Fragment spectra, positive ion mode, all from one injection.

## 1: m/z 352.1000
190.050 100 C10H8NO3+
162.055 20 C9H8NO2+
191.054 14
84.081 8 C5H10N+
227.139 6
220.123 5
130.086 5 C6H12NO2+
85.028 4
97.028 3
127.039 3
190.026 3
70.066 3
120.082 3
236.117 3
86.097 2
116.072 2
163.060 2
272.069 2
123.045 2
308.125 2
Result: Likely formula C16H17NO8 ([M+H]+, ion C16H18NO8+). A better scan would help confirm this. Confidence 0.83. Retention 25 s.

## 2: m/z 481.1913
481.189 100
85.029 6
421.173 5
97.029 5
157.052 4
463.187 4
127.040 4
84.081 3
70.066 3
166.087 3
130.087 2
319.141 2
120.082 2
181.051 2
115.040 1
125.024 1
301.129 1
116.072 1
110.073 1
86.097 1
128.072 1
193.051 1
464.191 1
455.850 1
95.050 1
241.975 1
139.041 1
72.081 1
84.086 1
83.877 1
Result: Neutral losses: C2H4O2 to 421.173, C6H10O5 to 319.141, C6H12O6 to 301.129. By mass alone: 128.072 C6H10NO2+, 125.024 C6H5O3+, 120.082 C8H10N+, 116.072 C5H10NO2+, 97.029 C5H5O2+, 95.050 C6H7O+, 86.097 C5H12N+, 85.029 C4H5O2+, 84.081 C5H10N+, 72.081 C4H10N+, 70.066 C4H8N+. Formula: undetermined. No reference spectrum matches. Retention 26 s.

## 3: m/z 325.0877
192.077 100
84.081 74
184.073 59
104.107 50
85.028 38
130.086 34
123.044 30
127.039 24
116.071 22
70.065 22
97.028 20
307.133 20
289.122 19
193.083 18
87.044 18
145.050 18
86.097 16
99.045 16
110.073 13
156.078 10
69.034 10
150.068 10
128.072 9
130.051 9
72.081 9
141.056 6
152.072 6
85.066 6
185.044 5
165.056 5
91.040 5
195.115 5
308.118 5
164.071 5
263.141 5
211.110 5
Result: By mass alone: 128.072 C6H10NO2+, 116.071 C5H10NO2+, 104.107 C5H14NO+, 99.045 C5H7O2+, 87.044 C4H7O2+, 86.097 C5H12N+, 85.028 C4H5O2+, 84.081 C5H10N+, 72.081 C4H10N+, 70.065 C4H8N+. Formula: undetermined. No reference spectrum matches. Retention 26 s.

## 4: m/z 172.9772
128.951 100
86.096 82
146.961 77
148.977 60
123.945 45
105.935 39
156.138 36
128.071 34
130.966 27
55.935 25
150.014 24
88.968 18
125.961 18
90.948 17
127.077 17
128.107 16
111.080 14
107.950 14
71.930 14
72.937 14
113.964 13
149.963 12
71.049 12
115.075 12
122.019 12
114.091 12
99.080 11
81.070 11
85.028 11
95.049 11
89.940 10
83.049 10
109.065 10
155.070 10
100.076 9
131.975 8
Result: Likely iron adduct ion: FeC4H7NO3+. Confidence 0.96. Retention 26 s.

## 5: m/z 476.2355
143.070 100 C7H11O3+
185.081 34 C9H13O4+
97.028 34 C5H5O2+
113.060 33 C6H9O2+
85.028 30 C4H5O2+
101.060 20 C5H9O2+
161.081 14 C7H13O4+
87.044 13 C4H7O2+
155.072 12
203.092 10 C9H15O5+
144.074 8
59.050 7 C3H7O+
127.040 7
99.045 6 C5H7O2+
84.082 6
103.040 5 C4H7O3+
139.077 5
83.050 5 C5H7O+
81.034 5 C5H5O+
447.351 3
186.086 3
167.072 3
70.066 2
129.056 2
119.071 2
111.045 2
261.134 2
116.072 2
57.034 2
130.087 2
114.064 2
69.034 2
138.056 2
127.076 2
129.103 2
109.029 2
Result: Likely formula C18H34O13 ([M+NH4]+, ion C18H38NO13+). Confidence 0.87. Retention 27 s.

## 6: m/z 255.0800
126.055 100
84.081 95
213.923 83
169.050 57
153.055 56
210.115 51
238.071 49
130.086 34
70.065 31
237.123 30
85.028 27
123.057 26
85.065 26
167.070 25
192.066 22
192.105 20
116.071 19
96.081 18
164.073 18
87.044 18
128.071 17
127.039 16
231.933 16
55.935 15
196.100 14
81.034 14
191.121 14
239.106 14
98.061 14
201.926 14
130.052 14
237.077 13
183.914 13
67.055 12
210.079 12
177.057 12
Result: By mass alone: 116.071 C5H10NO2+, 98.061 C5H8NO+, 96.081 C6H10N+, 87.044 C4H7O2+, 85.028 C4H5O2+, 84.081 C5H10N+, 70.065 C4H8N+, 67.055 C5H7+. Formula: undetermined. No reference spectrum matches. Retention 27 s.

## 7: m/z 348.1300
216.088 100 C10H10N5O+
168.066 63 C8H10NO3+
84.081 61 C5H10N+
97.028 38 C5H5O2+
130.087 27 C6H12NO2+
348.131 26 precursor
86.096 25 C5H12N+
70.065 24 C4H8N+
173.131 22
201.127 21
303.150 21
85.029 20 C4H5O2+
116.072 19 C5H10NO2+
225.079 18
115.040 18 C5H7O3+
303.112 17
331.144 15
167.073 14
140.072 14
207.079 14
217.093 13
123.045 11 C7H7O2+
74.061 8 C3H8NO+
234.126 8
84.045 8 C4H6NO+
130.051 8
136.063 7 C5H6N5+
72.081 7 C4H10N+
120.082 7 C8H10N+
186.078 7 C9H8N5+
169.051 7
69.034 7 C4H5O+
269.105 7 C14H13N4O2+ (CH5NO3 lost)
210.078 6 C11H8N5+
110.072 6 C5H8N3+
243.082 6
Result: [M+H]+ of C15H17N5O5; probably Kinetin Riboside, OCC1OC(n2cnc3c(NCc4ccco4)ncnc32)C(O)C1O or a near isomer. A better scan would help confirm this. Confidence 0.72. Retention 27 s.
Candidates for C15H17N5O5 [M+H]+, with the chance of each: Kinetin Riboside, OCC1OC(n2cnc3c(NCc4ccco4)ncnc32)C(O)C1O: 0.30 | not listed: 0.70

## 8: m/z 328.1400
180.088 100 C6H14NO5+
84.081 27 C5H10N+
70.065 23 C4H8N+
120.081 17 C8H10N+
116.071 16 C5H10NO2+
166.086 15 C9H12NO2+
310.127 15 C15H20NO6+ (H2O lost)
264.123 13 C14H18NO4+ (CH2O2 + H2O lost)
292.118 12 C15H18NO5+ (2 H2O lost)
178.086 12 C10H12NO2+
130.088 12
72.081 9 C4H10N+
99.044 8 C5H7O2+
127.040 8 C6H7O3+
110.072 7
282.138 7
156.079 7
132.082 6
117.056 6 C5H9O3+
168.068 6
128.072 5
196.112 5 C14H14N+
186.127 5 C13H16N+
86.097 5 C5H12N+
253.122 5
311.165 5
69.034 4 C4H5O+
225.125 4
85.029 4 C4H5O2+
97.029 4 C5H5O2+
81.034 4
215.142 3
223.044 3
295.131 3
197.094 2
111.045 2
Result: Likely formula C15H21NO7 ([M+H]+, ion C15H22NO7+). A better scan would help confirm this. Confidence 0.86. Retention 27 s.

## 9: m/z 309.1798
309.180 100 precursor
130.086 64 C6H12NO2+
84.081 50 C5H10N+
110.060 28 C6H8NO+
200.128 10 C10H18NO3+
70.065 7 C4H8N+
88.076 6 C4H10NO+
86.096 5 C5H12N+
131.090 5
154.123 5 C9H16NO+
116.072 4
85.065 4 C5H9O+
71.049 4 C4H7O+
102.091 4 C5H12NO+
123.044 3 C7H7O2+
67.055 3 C5H7+
85.085 2
111.065 2
85.029 2
239.143 2
201.135 2
113.061 2
127.041 2
97.029 2
182.084 2
87.045 2
99.045 2
72.082 2
247.110 1
196.074 1
84.045 1
136.064 1
136.077 1
178.074 1
120.082 1
292.121 1
Result: Ion formula probably C16H25N2O4+. Confidence 0.81. Retention 28 s.

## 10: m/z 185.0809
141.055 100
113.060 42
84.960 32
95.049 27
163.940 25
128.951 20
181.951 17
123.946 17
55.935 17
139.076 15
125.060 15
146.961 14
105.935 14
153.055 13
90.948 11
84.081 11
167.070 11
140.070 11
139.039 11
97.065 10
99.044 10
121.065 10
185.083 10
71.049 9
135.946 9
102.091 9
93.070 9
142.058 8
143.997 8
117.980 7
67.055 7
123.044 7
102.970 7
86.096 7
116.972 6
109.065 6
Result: Neutral losses: H2O to 167.070, CH4O to 153.055, CH2O2 to 139.076, C2H4O2 to 125.060. By mass alone: 93.070 C7H9+, 67.055 C5H7+. Formula: undetermined. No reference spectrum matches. Retention 28 s.

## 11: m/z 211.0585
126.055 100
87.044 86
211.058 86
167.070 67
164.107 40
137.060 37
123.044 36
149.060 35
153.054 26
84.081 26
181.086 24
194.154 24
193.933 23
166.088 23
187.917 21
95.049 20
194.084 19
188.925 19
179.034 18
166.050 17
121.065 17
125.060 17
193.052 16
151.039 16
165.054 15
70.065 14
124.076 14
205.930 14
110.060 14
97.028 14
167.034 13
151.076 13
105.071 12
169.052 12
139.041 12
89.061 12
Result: Neutral losses: CH4O to 179.034, CO2 to 167.070, CH2O2 to 165.054, C2H4O2 to 151.039. By mass alone: 89.061 C4H9O2+, 87.044 C4H7O2+. Formula: undetermined. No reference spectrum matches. Retention 28 s.

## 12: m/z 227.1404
84.081 100 C5H10N+
181.050 71
70.065 45 C4H8N+
181.134 40 C10H17N2O+ (CH2O2 lost)
167.070 34 C9H11O3+ (C2H8N2 lost)
139.039 30 C7H7O3+ (C4H12N2 lost)
227.139 23 precursor
182.084 19
84.044 15 C4H6NO+
116.071 14 C5H10NO2+
163.940 14
136.076 13 C8H10NO+ (C3H9NO2 lost)
203.938 13
154.050 11 C7H8NO3+ (C4H11N lost)
177.055 11
210.076 11
98.060 10 C5H8NO+
167.034 10
95.049 9 C6H7O+
182.048 9
164.073 9
153.055 9 C8H9O3+ (C3H10N2 lost)
181.953 8
208.947 7
141.055 7 C7H9O3+ (C4H10N2 lost)
126.055 7 C6H8NO2+
111.044 7 C6H7O2+
85.084 7
149.060 7 C9H9O2+ (C2H10N2O lost)
123.046 7
137.060 6 C8H9O2+ (C3H10N2O lost)
138.057 6
99.044 6 C5H7O2+
193.050 6
165.054 6
151.039 6
Result: Likely formula C11H18N2O3 ([M+H]+, ion C11H19N2O3+). Confidence 0.81. Retention 29 s.

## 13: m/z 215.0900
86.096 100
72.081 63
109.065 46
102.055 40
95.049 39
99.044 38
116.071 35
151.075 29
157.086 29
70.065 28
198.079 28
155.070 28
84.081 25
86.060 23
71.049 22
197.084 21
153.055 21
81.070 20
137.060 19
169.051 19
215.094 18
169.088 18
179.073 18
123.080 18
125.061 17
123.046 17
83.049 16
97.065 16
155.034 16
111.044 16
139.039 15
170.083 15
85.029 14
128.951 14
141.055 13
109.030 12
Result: Neutral losses: C2H4O2 to 155.070, CH2O2 + H2O to 151.075, C5H8O4 to 83.049. By mass alone: 86.060 C4H8NO+, 84.081 C5H10N+, 81.070 C6H9+, 72.081 C4H10N+, 70.065 C4H8N+. Formula: undetermined. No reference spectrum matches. Retention 29 s.

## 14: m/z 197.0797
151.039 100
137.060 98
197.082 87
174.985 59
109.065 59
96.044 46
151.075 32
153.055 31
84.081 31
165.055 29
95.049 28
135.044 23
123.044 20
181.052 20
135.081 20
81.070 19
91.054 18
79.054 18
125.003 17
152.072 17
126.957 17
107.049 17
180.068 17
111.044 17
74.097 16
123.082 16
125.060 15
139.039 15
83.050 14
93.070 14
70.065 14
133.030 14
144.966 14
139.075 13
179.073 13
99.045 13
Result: Neutral losses: CH4O to 165.055, CH2O2 to 151.075, C2H6O to 151.039, C2H4O2 to 137.060. By mass alone: 99.045 C5H7O2+, 93.070 C7H9+, 91.054 C7H7+, 83.050 C5H7O+, 81.070 C6H9+, 79.054 C6H7+. Formula: undetermined. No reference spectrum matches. Retention 29 s.

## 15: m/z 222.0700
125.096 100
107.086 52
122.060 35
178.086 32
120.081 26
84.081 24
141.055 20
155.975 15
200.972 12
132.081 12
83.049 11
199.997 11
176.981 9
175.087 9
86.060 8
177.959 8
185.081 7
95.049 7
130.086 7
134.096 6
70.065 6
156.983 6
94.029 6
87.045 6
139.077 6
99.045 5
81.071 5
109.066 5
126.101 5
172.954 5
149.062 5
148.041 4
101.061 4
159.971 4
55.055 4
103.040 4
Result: By mass alone: 134.096 C9H12N+, 132.081 C9H10N+, 120.081 C8H10N+, 107.086 C8H11+, 70.065 C4H8N+. Formula: undetermined. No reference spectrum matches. Retention 29 s.

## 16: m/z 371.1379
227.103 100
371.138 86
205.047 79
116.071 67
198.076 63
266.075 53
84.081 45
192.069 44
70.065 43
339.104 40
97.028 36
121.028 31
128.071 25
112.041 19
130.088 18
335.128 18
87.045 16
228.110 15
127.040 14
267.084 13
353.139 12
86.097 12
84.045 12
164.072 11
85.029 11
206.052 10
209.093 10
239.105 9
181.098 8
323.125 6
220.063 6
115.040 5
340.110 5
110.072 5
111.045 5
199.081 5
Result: By mass alone: 116.071 C5H10NO2+, 112.041 C5H6NO2+, 87.045 C4H7O2+, 86.097 C5H12N+, 85.029 C4H5O2+, 84.081 C5H10N+, 84.045 C4H6NO+, 70.065 C4H8N+. Formula: undetermined. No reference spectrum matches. Retention 31 s.

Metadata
Organism: Homo sapiens
Mass spectrometer: Q Exactive
Preparation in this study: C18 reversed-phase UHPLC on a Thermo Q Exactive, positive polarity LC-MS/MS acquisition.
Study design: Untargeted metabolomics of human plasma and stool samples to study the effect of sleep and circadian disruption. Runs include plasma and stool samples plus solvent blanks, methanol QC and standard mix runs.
Method: C18 RP-UHPLC, positive mode, Q Exactive
Material: feces
Project: ONR HumanStudy
MassIVE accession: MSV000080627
